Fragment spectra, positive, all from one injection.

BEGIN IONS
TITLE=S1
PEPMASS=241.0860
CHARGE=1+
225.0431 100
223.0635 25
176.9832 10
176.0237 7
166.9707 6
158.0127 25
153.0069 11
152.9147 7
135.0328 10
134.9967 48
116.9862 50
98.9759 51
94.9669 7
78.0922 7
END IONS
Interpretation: Reads as calcium adduct ion (CaC9H17N2O3+). (p = 0.76) The spectrum may be mixed. tR 2.7 min.

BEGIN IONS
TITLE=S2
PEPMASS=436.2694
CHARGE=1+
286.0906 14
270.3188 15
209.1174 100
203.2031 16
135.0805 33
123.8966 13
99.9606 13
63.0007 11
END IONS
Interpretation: Ion formula probably C24H38NO6+. (p = 0.74). tR 2.7 min.
Peak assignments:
- m/z 209.1174 C12H17O3+
- m/z 135.0805 C9H11O+

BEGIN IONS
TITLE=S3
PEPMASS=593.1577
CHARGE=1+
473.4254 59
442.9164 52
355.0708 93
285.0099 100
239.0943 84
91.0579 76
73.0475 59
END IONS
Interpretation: Reads as siloxane background ion. (p = 0.95). tR 2.7 min.

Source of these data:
Organism or sample type: Homo sapiens
Instrument: Thermo Scientific Q Exactive Orbitrap
Method: lipidomics positive mode
Clinical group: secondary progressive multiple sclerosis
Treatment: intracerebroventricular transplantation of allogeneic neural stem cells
Material: cerebrospinal fluid
Time: 1 month after transplantation
Sample metadata: time group: FU1
Dataset: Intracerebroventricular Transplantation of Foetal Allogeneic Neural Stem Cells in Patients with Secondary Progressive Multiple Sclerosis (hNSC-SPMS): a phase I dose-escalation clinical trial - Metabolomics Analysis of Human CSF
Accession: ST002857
